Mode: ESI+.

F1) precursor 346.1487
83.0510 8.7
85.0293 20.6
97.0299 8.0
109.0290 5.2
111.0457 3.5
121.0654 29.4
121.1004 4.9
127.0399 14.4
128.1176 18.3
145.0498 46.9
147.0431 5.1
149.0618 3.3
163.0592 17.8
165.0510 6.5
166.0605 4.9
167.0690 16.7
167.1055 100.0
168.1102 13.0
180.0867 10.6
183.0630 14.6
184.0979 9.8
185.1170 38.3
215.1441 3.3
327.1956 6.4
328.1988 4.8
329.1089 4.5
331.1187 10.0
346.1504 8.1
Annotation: Tentative formulas, best first: C15H24NO8+ (82% of fragment height). Top candidate: [M+NH4]+ of C15H20O8. If C15H24NO8+: assigned ions: 185.1170 C10H17O3+, 184.0979 C9H14NO3+, 183.0630 C9H11O4+, 180.0867 C6H14NO5+, 167.1055 C10H15O2+, 167.0690 C9H11O3+, 163.0592 C6H11O5+, 147.0431 C9H7O2+, 145.0498 C6H9O4+, 127.0399 C6H7O3+, 121.1004 C9H13+, 121.0654 C8H9O+, 109.0290 C6H5O2+, 97.0299 C5H5O2+, 85.0293 C4H5O2+. Elutes at 31 s.

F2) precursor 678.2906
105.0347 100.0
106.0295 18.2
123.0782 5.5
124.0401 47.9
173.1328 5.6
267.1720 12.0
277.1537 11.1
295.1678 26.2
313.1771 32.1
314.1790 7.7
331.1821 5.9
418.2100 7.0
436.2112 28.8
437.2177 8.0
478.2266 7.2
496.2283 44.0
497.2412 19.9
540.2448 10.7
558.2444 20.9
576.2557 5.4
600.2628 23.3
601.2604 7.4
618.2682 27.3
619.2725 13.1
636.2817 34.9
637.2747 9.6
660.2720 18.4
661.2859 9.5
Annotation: Ion C37H44NO11+, likely [M+H]+ of C37H43NO11; structure open. This scan alone may not settle the call. Elutes at 258 s.
Peak assignments: 105.0347 = C7H5O+ | 106.0295 = C6H4NO+ | 124.0401 = C6H6NO2+ | 173.1328 = C13H17+ | 267.1720 = C19H23O+ | 295.1678 = C20H23O2+ | 313.1771 = C20H25O3+ | 418.2100 = C19H32NO9+ | 436.2112 = C26H30NO5+ | 437.2177 = C23H33O8+ | 540.2448 = C26H38NO11+ | 558.2444 = C33H36NO7+ | 576.2557 = C33H38NO8+ | 600.2628 = C35H38NO8+ | 601.2604 = C32H41O11+ | 618.2682 = C35H40NO9+ | 636.2817 = C35H42NO10+ | 660.2720 = C37H42NO10+

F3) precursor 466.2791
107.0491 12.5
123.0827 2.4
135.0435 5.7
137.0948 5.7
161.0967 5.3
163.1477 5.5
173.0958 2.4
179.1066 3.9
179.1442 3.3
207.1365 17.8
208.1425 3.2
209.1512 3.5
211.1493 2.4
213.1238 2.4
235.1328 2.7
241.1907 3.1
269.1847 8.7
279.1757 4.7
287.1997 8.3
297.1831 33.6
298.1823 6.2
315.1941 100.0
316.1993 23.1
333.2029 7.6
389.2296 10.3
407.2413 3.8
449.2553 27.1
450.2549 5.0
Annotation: Best ion formula, uncertain: C25H40NO7+. Elutes at 282 s.
Peak assignments: 107.0491 = C7H7O+ | 135.0435 = C8H7O2+ | 137.0948 = C9H13O+ | 161.0967 = C11H13O+ | 163.1477 = C12H19+ | 207.1365 = C13H19O2+ | 287.1997 = C19H27O2+ | 298.1823 = C12H28NO7+ | 315.1941 = C20H27O3+ | 333.2029 = C20H29O4+ | 389.2296 = C23H33O5+ | 449.2553 = C25H37O7+

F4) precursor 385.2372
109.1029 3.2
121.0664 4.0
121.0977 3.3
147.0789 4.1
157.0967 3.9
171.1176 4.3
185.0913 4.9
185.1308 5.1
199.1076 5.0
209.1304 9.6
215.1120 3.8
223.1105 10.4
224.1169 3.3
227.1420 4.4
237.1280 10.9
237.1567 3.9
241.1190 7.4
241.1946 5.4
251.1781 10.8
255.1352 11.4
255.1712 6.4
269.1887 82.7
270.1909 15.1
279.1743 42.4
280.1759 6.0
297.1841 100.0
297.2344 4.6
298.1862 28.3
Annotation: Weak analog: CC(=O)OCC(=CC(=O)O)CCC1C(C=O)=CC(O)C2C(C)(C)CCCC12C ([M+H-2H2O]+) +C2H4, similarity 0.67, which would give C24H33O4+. Elutes at 342 s.

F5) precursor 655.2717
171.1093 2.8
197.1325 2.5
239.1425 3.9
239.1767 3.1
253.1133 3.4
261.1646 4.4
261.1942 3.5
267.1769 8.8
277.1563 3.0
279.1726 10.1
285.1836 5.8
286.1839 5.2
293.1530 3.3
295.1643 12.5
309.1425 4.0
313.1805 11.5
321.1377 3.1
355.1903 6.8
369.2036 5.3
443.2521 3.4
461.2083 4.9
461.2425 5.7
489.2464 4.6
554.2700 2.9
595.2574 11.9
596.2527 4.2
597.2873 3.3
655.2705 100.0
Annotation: Best ion formula, uncertain: C33H44NaO12+. This scan alone may not settle the call. Elutes at 387 s.
Peak assignments: 197.1325 = C15H17+ | 261.1646 = C20H21+ | 295.1643 = C18H24NaO2+ | 309.1425 = C18H22NaO3+ | 595.2574 = C33H39O10+ | 655.2705 = C33H44NaO12+ precursor

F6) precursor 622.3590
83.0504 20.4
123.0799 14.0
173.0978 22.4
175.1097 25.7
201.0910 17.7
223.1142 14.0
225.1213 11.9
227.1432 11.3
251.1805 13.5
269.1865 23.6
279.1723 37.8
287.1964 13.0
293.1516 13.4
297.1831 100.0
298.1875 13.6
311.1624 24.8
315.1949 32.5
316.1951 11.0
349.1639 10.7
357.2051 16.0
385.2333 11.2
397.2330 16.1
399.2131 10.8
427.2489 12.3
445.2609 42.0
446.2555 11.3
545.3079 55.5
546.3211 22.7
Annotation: Tentative formulas, best first: C33H52NO10+ (93% of fragment height). Elutes at 401 s.

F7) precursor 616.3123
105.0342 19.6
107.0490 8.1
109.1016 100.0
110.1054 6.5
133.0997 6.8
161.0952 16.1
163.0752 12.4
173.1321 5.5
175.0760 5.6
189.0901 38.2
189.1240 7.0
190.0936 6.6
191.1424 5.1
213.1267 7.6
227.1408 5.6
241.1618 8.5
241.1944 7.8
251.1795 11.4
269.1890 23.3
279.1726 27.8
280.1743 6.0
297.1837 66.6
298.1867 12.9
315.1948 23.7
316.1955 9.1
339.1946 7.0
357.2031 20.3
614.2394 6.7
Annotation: Ion C33H46NO10+, likely [M+NH4]+ of C33H42O10; structure open. Elutes at 450 s.
Peak assignments: 105.0342 = C7H5O+ | 107.0490 = C7H7O+ | 109.1016 = C8H13+ | 133.0997 = C10H13+ | 161.0952 = C11H13O+ | 163.0752 = C10H11O2+ | 173.1321 = C13H17+ | 175.0760 = C11H11O2+ | 189.0901 = C12H13O2+ | 191.1424 = C13H19O+ | 213.1267 = C15H17O+ | 227.1408 = C16H19O+ | 241.1944 = C18H25+ | 251.1795 = C19H23+ | 269.1890 = C19H25O+ | 279.1726 = C20H23O+ | 297.1837 = C20H25O2+ | 315.1948 = C20H27O3+ | 339.1946 = C22H27O3+ | 357.2031 = C22H29O4+

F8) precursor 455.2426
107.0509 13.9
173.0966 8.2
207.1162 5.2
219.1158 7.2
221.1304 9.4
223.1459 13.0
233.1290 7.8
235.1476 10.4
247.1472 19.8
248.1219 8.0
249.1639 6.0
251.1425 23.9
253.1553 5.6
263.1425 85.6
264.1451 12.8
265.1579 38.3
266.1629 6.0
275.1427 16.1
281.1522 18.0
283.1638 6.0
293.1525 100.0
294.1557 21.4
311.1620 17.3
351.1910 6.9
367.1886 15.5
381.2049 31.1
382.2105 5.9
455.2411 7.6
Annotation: Tentative formulas, best first: C20H40O9P+ (96% of fragment height). Elutes at 451 s.

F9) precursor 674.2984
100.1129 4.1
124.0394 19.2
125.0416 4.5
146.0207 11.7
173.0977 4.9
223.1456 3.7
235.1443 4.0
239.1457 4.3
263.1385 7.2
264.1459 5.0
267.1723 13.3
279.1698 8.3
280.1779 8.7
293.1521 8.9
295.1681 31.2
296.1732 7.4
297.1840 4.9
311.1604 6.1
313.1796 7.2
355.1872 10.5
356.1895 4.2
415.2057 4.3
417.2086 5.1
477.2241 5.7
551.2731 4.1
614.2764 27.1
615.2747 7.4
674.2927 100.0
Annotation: Tentative formulas, best first: C38H44NO10+ (97% of fragment height). Losses from the precursor: C2H4O2 to 614.2764. Fragments with one fitting formula: 100.1129 C6H14N+. Elutes at 459 s.

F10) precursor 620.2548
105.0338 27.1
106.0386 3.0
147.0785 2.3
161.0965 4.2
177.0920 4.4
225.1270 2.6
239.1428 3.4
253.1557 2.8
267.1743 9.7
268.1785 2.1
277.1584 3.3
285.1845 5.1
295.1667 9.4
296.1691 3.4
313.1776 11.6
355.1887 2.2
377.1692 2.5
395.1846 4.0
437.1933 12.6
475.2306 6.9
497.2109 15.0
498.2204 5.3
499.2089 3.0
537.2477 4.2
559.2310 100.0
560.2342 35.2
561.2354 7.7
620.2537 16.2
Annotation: Tentative formulas, best first: C27H42NO15+ (97% of fragment height). Elutes at 484 s.

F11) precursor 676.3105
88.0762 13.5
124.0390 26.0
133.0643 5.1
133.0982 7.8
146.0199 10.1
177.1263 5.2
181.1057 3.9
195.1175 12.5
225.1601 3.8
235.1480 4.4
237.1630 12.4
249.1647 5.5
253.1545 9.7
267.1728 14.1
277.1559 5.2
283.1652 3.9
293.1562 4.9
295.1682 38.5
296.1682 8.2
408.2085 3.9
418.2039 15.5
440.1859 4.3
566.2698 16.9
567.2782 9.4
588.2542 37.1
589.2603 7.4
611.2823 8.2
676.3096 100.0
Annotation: Best ion formula, uncertain: C38H46NO10+. This scan alone may not settle the call. Elutes at 508 s.
Peak assignments: 133.0643 = C9H9O+ | 177.1263 = C12H17O+ | 181.1057 = C7H17O5+ | 195.1175 = C15H15+ | 235.1480 = C18H19+ | 237.1630 = C18H21+ | 249.1647 = C19H21+ | 267.1728 = C19H23O+ | 277.1559 = C20H21O+ | 295.1682 = C20H23O2+ | 296.1682 = C12H26NO7+ | 566.2698 = C32H40NO8+ | 567.2782 = C36H39O6+ | 588.2542 = C34H38NO8+ | 611.2823 = C34H43O10+ | 676.3096 = C38H46NO10+ precursor

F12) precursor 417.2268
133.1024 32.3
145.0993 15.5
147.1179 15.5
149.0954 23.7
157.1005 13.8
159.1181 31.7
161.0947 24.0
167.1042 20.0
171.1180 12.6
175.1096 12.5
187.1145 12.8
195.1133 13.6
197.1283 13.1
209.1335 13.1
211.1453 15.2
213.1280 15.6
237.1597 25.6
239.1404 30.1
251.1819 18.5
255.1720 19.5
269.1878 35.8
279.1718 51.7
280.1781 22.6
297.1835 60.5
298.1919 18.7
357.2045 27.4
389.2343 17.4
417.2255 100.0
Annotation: Composition C24H33O6+; not identified further. This scan alone may not settle the call. Elutes at 533 s.
Peak assignments: 133.1024 = C10H13+ | 145.0993 = C11H13+ | 147.1179 = C11H15+ | 149.0954 = C10H13O+ | 157.1005 = C12H13+ | 159.1181 = C12H15+ | 161.0947 = C11H13O+ | 171.1180 = C13H15+ | 175.1096 = C12H15O+ | 209.1335 = C16H17+ | 211.1453 = C16H19+ | 213.1280 = C15H17O+ | 239.1404 = C17H19O+ | 251.1819 = C12H27O5+ | 255.1720 = C18H23O+ | 269.1878 = C19H25O+ | 279.1718 = C20H23O+ | 297.1835 = C20H25O2+ | 357.2045 = C22H29O4+ | 389.2343 = C23H33O5+ | 417.2255 = C24H33O6+ precursor

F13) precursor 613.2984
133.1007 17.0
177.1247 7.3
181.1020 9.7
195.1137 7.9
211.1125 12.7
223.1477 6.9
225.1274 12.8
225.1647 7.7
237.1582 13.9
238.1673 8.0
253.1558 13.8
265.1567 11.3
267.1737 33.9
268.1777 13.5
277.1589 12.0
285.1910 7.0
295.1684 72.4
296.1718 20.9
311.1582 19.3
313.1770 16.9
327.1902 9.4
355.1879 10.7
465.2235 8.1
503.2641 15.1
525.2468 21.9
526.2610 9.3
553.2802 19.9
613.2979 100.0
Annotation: Ion C32H46NaO10+, likely [M+Na]+ of C32H46O10; structure open. Elutes at 539 s.
Peak assignments: 133.1007 = C10H13+ | 177.1247 = C10H18NaO+ | 181.1020 = C14H13+ | 211.1125 = C15H15O+ | 225.1274 = C16H17O+ | 225.1647 = C17H21+ | 311.1582 = C18H24NaO3+ | 327.1902 = C19H28NaO3+ | 465.2235 = C26H34NaO6+ | 613.2979 = C32H46NaO10+ precursor

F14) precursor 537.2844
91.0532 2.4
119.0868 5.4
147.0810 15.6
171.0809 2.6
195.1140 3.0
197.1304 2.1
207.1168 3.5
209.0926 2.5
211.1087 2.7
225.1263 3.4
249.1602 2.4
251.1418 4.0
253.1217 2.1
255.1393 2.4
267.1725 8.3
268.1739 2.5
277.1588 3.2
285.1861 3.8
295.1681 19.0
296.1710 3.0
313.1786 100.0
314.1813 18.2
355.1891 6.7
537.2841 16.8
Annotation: Ion C32H41O7+, likely [M+H]+ of C32H40O7; structure open. Elutes at 592 s.
Peak assignments: 119.0868 = C9H11+ | 147.0810 = C10H11O+ | 267.1725 = C19H23O+ | 295.1681 = C20H23O2+ | 313.1786 = C20H25O3+ | 355.1891 = C22H27O4+ | 537.2841 = C32H41O7+ precursor

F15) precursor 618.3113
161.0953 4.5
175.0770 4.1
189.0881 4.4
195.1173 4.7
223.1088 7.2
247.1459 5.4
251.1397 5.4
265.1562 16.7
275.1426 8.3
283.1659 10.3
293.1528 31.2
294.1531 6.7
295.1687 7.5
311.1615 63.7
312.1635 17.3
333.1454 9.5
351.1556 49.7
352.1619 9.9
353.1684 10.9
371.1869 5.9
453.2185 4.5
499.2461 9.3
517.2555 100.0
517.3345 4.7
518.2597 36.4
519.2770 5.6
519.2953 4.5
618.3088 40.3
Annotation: Tentative formulas, best first: C29H48NO13+ (100% of fragment height). Elutes at 616 s.

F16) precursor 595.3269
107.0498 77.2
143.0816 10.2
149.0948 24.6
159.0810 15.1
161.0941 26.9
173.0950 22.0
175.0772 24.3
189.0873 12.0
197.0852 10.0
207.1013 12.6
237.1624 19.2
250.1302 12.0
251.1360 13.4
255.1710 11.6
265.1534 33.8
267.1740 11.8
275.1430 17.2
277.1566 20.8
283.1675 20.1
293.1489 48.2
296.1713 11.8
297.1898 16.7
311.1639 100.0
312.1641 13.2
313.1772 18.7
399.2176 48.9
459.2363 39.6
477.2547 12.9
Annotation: Best ion formula, uncertain: C35H47O8+. Elutes at 617 s.
Peak assignments: 107.0498 = C7H7O+ | 149.0948 = C10H13O+ | 159.0810 = C11H11O+ | 161.0941 = C11H13O+ | 173.0950 = C12H13O+ | 207.1013 = C12H15O3+ | 237.1624 = C18H21+ | 255.1710 = C18H23O+ | 267.1740 = C19H23O+ | 275.1430 = C20H19O+ | 277.1566 = C20H21O+ | 283.1675 = C19H23O2+ | 297.1898 = C13H29O7+ | 311.1639 = C20H23O3+ | 313.1772 = C20H25O3+ | 399.2176 = C24H31O5+ | 459.2363 = C26H35O7+
Possible structures for C35H46O8 [M+H]+ (probability): CC=C(C)C(=O)OCC1(C)C2CC(C)C34C=C(C)C(OC(=O)C=CC=CC=CCCC)C3(O)C(O)C(CO)=CC(C4=O)C21 (0.15) | CC=C(C)C(=O)OC1C(C)=CC23C(=O)C(C=C(CO)C(O)C12O)C1C(CC3C)C1(C)COC(=O)C=CC=CC=CCCC (0.07) | not listed (0.78)

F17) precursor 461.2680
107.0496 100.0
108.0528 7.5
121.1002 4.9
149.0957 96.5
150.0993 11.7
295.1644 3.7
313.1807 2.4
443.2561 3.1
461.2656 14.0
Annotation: Best ion formula, uncertain: C30H37O4+. Another ion of the same compound would help confirm this. Elutes at 623 s.
Peak assignments: 107.0496 = C7H7O+ | 121.1002 = C9H13+ | 149.0957 = C10H13O+ | 461.2656 = C30H37O4+ precursor

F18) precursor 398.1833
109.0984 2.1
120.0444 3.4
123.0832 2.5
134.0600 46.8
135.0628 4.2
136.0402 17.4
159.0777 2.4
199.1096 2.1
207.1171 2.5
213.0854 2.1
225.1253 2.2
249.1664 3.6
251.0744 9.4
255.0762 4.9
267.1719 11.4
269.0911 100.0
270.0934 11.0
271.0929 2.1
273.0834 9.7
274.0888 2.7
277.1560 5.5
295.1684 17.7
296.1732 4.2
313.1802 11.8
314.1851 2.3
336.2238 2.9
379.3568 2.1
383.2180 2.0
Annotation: Not annotated. Elutes at 669 s.

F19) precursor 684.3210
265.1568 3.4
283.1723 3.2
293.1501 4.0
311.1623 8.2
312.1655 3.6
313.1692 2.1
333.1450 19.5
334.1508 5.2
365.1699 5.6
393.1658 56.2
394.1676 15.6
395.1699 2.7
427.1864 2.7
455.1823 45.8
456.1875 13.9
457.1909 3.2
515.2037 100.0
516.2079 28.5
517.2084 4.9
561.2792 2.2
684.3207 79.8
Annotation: Tentative formulas, best first: C33H50NO14+ (100% of fragment height). Elutes at 718 s.

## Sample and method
Mass spectrometer: Maxis II q-TOF
Study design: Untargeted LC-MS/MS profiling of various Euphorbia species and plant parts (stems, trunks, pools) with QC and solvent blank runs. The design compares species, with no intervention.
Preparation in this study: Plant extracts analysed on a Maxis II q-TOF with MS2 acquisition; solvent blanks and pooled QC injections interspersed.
Sample: run type: pooled QC
Project: Various plant parts
